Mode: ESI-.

{"spectrumId": "F1", "precursorMz": 506.2903, "z": "1-", "ms2": [[78.958,243,"O3P-"],[140.011,55,"C2H7NO4P-"],[152.995,112,"C3H6O5P-"],[196.037,101,"C5H11NO5P-"],[217.804,218],[255.231,36],[267.233,288,"C17H31O2-"],[268.236,93],[269.240,43],[270.242,63,"C16H32NO2-"],[295.264,58,"C19H35O2-"],[309.280,1000,"C20H37O2-"],[438.261,115,"C20H41NO7P-"]]}
Assignment: C24H45NO8P-; most likely C24H46NO8P as [M-H]-. No structure assigned. A better scan would help confirm this. The spectrum may be mixed. tR 10.4 min. Collision energy 40.
Ranked candidates for C24H46NO8P [M-H]-: CCCCCCCC=CCCCCCCCC(=O)OCC(O)COP(=O)(O)OCCNC(C)=O 0.09 | CCCCCCCC=CCCCCCCCC(=O)NCCOP(=O)(O)OCC(O)COC(C)=O 0.03 | other 0.88

{"spectrumId": "F2", "precursorMz": 580.2654, "z": "1-", "ms2": [[75.891,34],[78.958,1000,"O3P-"],[96.968,83,"H2O4P-"],[152.995,556],[190.026,42],[212.008,51,"C6H8NNaO4P-"],[246.054,208],[284.030,37],[286.046,69],[580.264,466,"C27H44NNaO9P- (precursor)"]]}
Assignment: Tentatively the lipid LPS 21:4 (C27H46NO9P, [M+Na-2H]-). Another ion of the same compound would help confirm this. tR 10.4 min. Collision energy 40.

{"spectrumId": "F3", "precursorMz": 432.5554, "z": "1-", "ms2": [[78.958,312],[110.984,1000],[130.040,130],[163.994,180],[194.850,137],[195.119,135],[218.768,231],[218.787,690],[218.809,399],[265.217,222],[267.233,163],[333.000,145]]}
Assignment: Reads as inorganic or metal-containing ion. tR 10.4 min. Collision energy 40.

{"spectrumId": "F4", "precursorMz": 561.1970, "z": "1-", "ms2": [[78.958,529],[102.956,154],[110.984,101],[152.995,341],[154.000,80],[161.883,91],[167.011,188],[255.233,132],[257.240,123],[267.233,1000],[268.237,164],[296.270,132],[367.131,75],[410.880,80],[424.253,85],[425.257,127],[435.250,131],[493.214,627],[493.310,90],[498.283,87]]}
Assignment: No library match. Tentative formulas, best first: C23H38N4O6PS2- 0.34. tR 10.5 min. Collision energy 40.

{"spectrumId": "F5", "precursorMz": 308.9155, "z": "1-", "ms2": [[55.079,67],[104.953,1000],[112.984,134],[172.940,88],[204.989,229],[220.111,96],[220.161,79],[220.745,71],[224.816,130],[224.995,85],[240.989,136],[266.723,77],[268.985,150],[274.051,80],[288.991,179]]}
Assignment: Reads as inorganic or metal-containing ion. tR 10.6 min. Collision energy 40.

{"spectrumId": "F6", "precursorMz": 371.2788, "z": "1-", "ms2": [[50.928,66],[99.924,73],[112.984,70],[149.009,72],[223.028,79],[283.264,1000,"C18H35O2-"]]}
Assignment: Ion formula probably C21H39O5-. tR 10.7 min. Collision energy 40.

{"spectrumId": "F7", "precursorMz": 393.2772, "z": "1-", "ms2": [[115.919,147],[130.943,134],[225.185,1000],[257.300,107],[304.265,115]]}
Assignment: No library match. Tentative formulas, best first: C19H41N2O4S- 0.18; C27H37O2- 0.10. tR 10.7 min. Collision energy 40.

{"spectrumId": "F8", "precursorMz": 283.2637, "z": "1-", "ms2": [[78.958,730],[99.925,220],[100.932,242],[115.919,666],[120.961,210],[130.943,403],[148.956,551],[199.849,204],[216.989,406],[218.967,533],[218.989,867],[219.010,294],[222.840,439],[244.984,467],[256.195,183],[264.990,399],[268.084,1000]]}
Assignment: Ion formula probably C18H35O2-. Much of the strong signal is not assigned to this ion. tR 10.8 min. Collision energy 40.

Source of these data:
Species: Edwardsiella tarda
MS platform: Agilent 6470A
Strain: ATCC 15947
Medium: M9 minimal medium
Treatment: control (no arginine)
Time: 5 h
Material: Bacterial cells
Sample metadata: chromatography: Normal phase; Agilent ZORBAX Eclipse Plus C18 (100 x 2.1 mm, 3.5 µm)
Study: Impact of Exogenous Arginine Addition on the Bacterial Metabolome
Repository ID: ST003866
